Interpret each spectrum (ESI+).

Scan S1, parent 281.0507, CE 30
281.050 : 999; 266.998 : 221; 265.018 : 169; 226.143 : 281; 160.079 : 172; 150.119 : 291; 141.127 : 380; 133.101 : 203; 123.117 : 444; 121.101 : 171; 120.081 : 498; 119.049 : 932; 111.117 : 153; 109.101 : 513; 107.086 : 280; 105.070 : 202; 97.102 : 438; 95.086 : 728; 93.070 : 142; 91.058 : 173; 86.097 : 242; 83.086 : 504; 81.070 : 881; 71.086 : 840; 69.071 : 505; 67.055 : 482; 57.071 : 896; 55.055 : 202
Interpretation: Low-mass fragments fit 71.086 C5H11+, 69.071 C5H9+, 67.055 C5H7+, 57.071 C4H9+, 55.055 C4H7+. Elutes at 2.1 min.

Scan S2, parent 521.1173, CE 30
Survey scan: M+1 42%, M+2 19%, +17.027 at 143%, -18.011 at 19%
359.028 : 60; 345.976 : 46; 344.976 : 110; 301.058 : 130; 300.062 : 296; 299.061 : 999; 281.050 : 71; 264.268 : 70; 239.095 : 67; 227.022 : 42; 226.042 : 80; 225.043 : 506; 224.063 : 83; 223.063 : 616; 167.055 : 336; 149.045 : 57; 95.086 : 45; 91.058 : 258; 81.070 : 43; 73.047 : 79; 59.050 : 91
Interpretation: Reads as siloxane background ion. Estimated probability 0.95. Elutes at 2.0 min.

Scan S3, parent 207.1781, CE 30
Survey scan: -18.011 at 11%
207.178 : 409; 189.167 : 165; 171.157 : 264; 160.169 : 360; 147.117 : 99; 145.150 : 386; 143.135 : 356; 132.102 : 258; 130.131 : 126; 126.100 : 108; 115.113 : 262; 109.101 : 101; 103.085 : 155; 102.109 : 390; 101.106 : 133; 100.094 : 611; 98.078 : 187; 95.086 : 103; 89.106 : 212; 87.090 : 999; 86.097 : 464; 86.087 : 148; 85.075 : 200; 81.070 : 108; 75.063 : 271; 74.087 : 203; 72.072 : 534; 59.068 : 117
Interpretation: Losses from the precursor: H2O to 189.167, 2 H2O to 171.157. Elutes at 2.1 min.

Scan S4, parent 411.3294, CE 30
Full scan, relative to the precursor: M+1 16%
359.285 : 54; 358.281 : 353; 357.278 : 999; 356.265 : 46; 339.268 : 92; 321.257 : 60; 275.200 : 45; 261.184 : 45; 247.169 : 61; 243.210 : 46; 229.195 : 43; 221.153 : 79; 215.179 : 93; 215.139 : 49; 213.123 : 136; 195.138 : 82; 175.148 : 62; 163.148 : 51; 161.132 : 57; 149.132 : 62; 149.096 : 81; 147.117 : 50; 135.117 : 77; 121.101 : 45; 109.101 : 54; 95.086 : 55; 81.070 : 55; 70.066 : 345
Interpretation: Ion formula C24H44NO4+; adduct and structure open. Class: Steroids and steroid derivatives. The selected precursor is its M+1 isotope peak. Estimated probability 0.98. Elutes at 2.1 min.

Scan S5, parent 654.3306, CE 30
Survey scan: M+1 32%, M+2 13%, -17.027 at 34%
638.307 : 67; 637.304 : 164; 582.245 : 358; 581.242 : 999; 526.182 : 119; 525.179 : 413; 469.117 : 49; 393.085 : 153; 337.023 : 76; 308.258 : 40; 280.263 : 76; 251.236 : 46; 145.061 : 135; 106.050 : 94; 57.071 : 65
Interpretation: Tentative composition C33H54NO8P2+. The call may need more than this one scan. Estimated probability 0.59. Elutes at 2.0 min.
Peak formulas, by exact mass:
  637.304 C33H51O8P2+ loss of NH3
  581.242 C29H43O8P2+ loss of C4H11N
  525.179 C25H35O8P2+
  469.117 C21H27O8P2+
  393.085 C15H23O8P2+
  308.258 C19H34NO2+
  280.263 C18H34NO+
  251.236 C17H31O+
  57.071 C4H9+
Possible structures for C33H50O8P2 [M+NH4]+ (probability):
  CC(C)(C)c1ccc(OP2(=O)OCC3(CO2)COP(=O)(Oc2ccc(C(C)(C)C)cc2C(C)(C)C)OC3)c(C(C)(C)C)c1 (0.30)
  something else (0.70)

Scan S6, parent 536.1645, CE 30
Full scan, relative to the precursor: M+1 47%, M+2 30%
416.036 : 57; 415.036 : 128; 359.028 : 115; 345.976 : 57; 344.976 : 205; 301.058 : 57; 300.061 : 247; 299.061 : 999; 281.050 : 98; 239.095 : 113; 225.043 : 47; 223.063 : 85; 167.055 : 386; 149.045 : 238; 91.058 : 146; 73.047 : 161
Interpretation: Reads as siloxane background ion. Estimated probability 0.95. Elutes at 2.1 min.

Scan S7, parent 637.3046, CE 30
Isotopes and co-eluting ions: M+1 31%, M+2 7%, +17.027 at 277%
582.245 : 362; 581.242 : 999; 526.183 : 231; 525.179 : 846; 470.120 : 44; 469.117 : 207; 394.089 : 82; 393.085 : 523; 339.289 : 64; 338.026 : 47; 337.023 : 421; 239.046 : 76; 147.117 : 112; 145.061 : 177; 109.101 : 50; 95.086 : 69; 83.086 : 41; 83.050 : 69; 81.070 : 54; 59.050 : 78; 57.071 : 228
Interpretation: Tentative composition C33H51O8P2+. Estimated probability 0.58. Elutes at 2.0 min.
Peak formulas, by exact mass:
  581.242 C29H43O8P2+ loss of C4H8
  525.179 C25H35O8P2+
  469.117 C21H27O8P2+
  393.085 C15H23O8P2+
  339.289 C21H39O3+
  337.023 C11H15O8P2+
  239.046 C11H12O4P+
  147.117 C11H15+
  109.101 C8H13+
  95.086 C7H11+
  83.086 C6H11+
  83.050 C5H7O+
  81.070 C6H9+
  59.050 C3H7O+
  57.071 C4H9+

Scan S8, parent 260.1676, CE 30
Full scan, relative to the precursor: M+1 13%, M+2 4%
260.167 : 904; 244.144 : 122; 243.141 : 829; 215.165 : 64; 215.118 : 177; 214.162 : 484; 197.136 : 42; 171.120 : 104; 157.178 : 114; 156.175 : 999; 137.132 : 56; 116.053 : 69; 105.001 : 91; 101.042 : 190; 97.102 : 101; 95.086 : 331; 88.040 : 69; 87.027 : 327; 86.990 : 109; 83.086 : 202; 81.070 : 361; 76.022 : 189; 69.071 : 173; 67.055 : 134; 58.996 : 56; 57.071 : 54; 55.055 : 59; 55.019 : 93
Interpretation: Tentatively 2-nonyl-1,3-thiazolidine-4-carboxylic acid, CCCCCCCCCC1NC(C(=O)O)CS1 (C13H25NO2S, [M+H]+). Class: Carboxylic acids and derivatives. Estimated probability 0.57. Elutes at 2.1 min.
Peak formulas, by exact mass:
  260.167 precursor
  243.141 C13H23O2S+ loss of NH3
  214.162 C12H24NS+ loss of CH2O2
  197.136 C12H21S+ loss of CH5NO2
  171.120 C10H19S+ loss of C3H7NO2
  156.175 C10H22N+
  137.132 C10H17+
  116.053 C5H10NS+
  105.001 C3H5O2S+
  101.042 C5H9S+
  97.102 C7H13+
  95.086 C7H11+
  88.040 C3H6NO2+
  87.027 C4H7S+
  86.990 C3H3OS+
  83.086 C6H11+
  81.070 C6H9+
  76.022 C2H6NS+
  69.071 C5H9+
  67.055 C5H7+
  58.996 C2H3S+
  57.071 C4H9+
  55.055 C4H7+
  55.019 C3H3O+
Possible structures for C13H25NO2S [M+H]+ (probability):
  2-nonyl-1,3-thiazolidine-4-carboxylic acid, CCCCCCCCCC1NC(C(=O)O)CS1 (0.57)
  something else (0.43)

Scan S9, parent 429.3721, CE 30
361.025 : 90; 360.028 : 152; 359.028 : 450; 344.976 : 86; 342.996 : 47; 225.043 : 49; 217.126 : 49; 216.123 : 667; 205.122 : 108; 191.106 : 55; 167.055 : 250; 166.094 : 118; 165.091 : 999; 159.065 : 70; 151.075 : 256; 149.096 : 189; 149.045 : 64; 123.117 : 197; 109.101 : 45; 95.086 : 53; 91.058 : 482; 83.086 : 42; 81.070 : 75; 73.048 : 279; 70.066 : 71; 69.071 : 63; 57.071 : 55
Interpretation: Ion C29H49O2+, likely [M+H]+ of C29H48O2; structure open. Much of the strong signal is not assigned to this ion. The spectrum may be mixed. Elutes at 2.1 min.

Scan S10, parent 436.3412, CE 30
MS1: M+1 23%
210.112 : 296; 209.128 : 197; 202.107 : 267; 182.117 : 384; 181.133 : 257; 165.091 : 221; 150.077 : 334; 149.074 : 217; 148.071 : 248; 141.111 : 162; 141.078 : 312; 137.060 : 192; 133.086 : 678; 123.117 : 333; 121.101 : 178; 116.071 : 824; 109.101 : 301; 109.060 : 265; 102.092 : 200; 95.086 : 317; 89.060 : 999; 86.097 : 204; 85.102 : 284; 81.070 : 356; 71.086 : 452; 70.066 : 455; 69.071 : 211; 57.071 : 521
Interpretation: Tentative composition C26H46NO4+. Estimated probability 0.56. Elutes at 2.1 min.
Peak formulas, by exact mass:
  210.112 C11H16NO3+
  202.107 C9H16NO4+
  182.117 C10H16NO2+
  165.091 C10H13O2+
  137.060 C8H9O2+
  123.117 C9H15+
  121.101 C9H13+
  116.071 C5H10NO2+
  109.101 C8H13+
  102.092 C5H12NO+
  95.086 C7H11+
  86.097 C5H12N+
  85.102 C6H13+
  81.070 C6H9+
  71.086 C5H11+
  70.066 C4H8N+
  69.071 C5H9+
  57.071 C4H9+

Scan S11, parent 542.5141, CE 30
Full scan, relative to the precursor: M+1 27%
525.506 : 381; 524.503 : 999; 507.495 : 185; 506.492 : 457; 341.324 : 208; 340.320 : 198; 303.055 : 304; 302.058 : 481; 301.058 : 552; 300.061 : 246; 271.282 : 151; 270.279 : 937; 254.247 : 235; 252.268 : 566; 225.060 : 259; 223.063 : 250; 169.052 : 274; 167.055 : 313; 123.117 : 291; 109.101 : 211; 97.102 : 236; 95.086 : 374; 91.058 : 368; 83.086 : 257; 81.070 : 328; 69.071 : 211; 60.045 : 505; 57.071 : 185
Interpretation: Ion C33H68NO4+, likely [M+H]+ of C33H67NO4; structure open. Class: Sphingolipids. Estimated probability 0.90. Elutes at 2.0 min.
Peak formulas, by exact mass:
  524.503 C33H66NO3+ loss of H2O
  506.492 C33H64NO2+ loss of 2 H2O
  340.320 C21H42NO2+
  270.279 C17H36NO+
  254.247 C16H32NO+
  252.268 C17H34N+
  123.117 C9H15+
  109.101 C8H13+
  97.102 C7H13+
  95.086 C7H11+
  83.086 C6H11+
  81.070 C6H9+
  69.071 C5H9+
  60.045 C2H6NO+
  57.071 C4H9+

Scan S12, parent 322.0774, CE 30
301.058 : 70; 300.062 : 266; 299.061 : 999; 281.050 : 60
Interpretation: Reads as siloxane background ion. Estimated probability 0.95. Elutes at 2.0 min.

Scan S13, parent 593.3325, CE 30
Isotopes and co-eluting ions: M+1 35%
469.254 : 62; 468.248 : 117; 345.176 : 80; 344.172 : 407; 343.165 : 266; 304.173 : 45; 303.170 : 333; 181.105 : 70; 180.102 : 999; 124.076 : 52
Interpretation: [M+H]+ of C33H44N4O6; a weak lead is Urobilinogen, CCC1=C(C)C(Cc2[nH]c(Cc3[nH]c(CC4NC(=O)C(C)=C4CC)c(C)c3CCC(=O)O)c(CCC(=O)O)c2C)NC1=O or something close to it. Class: Tetrapyrroles and derivatives. Estimated probability 0.51. Elutes at 2.1 min.
Peak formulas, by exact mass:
  468.248 C26H34N3O5+
  343.165 C19H23N2O4+
  303.170 C17H23N2O3+
  180.102 C10H14NO2+
  124.076 C7H10NO+
Possible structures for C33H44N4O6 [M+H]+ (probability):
  Urobilinogen, CCC1=C(C)C(Cc2[nH]c(Cc3[nH]c(CC4NC(=O)C(C)=C4CC)c(C)c3CCC(=O)O)c(CCC(=O)O)c2C)NC1=O (0.38)
  CCC1=C(C)C(Cc2[nH]c(Cc3[nH]c(CC4NC(=O)C(CC)=C4C)c(C)c3CCC(=O)O)c(CCC(=O)O)c2C)NC1=O (0.06)
  something else (0.56)

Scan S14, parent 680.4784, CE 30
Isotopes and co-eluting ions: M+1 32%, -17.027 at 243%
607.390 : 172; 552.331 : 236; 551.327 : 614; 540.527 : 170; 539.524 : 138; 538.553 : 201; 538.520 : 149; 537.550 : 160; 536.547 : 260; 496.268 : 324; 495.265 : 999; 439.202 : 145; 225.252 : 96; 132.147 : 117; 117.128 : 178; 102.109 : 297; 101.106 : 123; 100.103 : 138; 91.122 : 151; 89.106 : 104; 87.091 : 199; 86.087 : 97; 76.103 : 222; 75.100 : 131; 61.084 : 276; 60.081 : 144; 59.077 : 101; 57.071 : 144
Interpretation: Tentative composition C42H67NO4P+. Another ion of the same compound would help confirm this. Much of the strong signal is not assigned to this ion. Elutes at 2.1 min.

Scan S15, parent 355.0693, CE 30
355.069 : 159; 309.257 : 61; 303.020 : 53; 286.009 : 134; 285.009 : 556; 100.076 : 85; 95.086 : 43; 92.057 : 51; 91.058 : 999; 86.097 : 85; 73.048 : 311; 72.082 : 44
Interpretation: Reads as siloxane background ion. Estimated probability 0.95. Elutes at 2.0 min.

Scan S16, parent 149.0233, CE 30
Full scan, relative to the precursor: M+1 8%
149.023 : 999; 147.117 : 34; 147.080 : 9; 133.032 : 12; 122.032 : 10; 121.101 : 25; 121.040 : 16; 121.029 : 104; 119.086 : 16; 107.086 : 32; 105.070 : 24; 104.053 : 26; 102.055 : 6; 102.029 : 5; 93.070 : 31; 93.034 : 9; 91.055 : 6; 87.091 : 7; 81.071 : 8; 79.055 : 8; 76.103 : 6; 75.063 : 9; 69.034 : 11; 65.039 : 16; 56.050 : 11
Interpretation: Ion formula C8H5O3+; adduct and structure open. Elutes at 2.1 min.

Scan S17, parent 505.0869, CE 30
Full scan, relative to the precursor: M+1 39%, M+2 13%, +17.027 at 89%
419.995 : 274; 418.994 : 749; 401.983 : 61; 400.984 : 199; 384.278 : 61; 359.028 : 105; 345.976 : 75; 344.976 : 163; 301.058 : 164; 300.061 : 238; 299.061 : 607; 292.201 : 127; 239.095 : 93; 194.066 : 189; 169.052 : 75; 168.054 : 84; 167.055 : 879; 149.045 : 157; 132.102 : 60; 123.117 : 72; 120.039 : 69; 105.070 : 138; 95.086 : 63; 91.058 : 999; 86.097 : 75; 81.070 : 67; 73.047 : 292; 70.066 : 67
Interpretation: Low-mass fragments fit 123.117 C9H15+, 105.070 C8H9+, 95.086 C7H11+, 86.097 C5H12N+, 81.070 C6H9+, 70.066 C4H8N+. Elutes at 2.1 min.

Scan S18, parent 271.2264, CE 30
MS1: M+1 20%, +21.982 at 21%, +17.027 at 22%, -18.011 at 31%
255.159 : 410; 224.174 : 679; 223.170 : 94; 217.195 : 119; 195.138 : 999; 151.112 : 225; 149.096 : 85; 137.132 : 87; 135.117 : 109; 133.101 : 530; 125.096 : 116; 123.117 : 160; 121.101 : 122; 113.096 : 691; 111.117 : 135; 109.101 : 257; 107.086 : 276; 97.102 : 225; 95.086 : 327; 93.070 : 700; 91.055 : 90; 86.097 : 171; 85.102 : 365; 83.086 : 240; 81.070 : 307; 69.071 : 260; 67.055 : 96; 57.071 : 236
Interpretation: Losses from the precursor: 3 H2O to 217.195. Low-mass fragments fit 137.132 C10H17+, 123.117 C9H15+, 113.096 C7H13O+, 111.117 C8H15+, 109.101 C8H13+, 97.102 C7H13+, 95.086 C7H11+, 85.102 C6H13+, 83.086 C6H11+, 81.070 C6H9+, 69.071 C5H9+, 67.055 C5H7+, 57.071 C4H9+. Elutes at 2.1 min.

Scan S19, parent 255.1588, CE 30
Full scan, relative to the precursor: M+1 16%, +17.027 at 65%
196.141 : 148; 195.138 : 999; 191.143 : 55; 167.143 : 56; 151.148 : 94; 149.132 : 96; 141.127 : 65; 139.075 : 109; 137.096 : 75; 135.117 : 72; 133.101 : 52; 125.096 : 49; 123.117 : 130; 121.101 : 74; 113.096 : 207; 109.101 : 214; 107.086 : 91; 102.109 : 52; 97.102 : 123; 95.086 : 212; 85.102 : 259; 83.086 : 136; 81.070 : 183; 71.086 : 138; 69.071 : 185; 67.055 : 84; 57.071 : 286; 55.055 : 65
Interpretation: Ion C14H23O4+, likely [M+H]+ of C14H22O4; structure open. Estimated probability 0.75. Elutes at 2.1 min.
Peak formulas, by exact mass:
  195.138 C12H19O2+ loss of C2H4O2
  191.143 C13H19O+ loss of CH2O2 + H2O
  167.143 C11H19O+ loss of C3H4O3
  151.148 C11H19+
  149.132 C11H17+
  141.127 C9H17O+
  139.075 C8H11O2+
  137.096 C9H13O+
  135.117 C10H15+
  133.101 C10H13+
  125.096 C8H13O+
  123.117 C9H15+
  121.101 C9H13+
  113.096 C7H13O+
  109.101 C8H13+
  107.086 C8H11+
  97.102 C7H13+
  95.086 C7H11+
  85.102 C6H13+
  83.086 C6H11+
  81.070 C6H9+
  71.086 C5H11+
  69.071 C5H9+
  67.055 C5H7+
  57.071 C4H9+
  55.055 C4H7+

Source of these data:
Organism: Mus musculus gut microbiota
Acquired on: Thermo Q Exactive Orbitrap
Material: culture medium of fecal microbiota
Time: 24 h
Method: HILIC positive mode
Dose: 4 g/L
Treatment: 13C-inulin
Run details: matrix: Media
Title: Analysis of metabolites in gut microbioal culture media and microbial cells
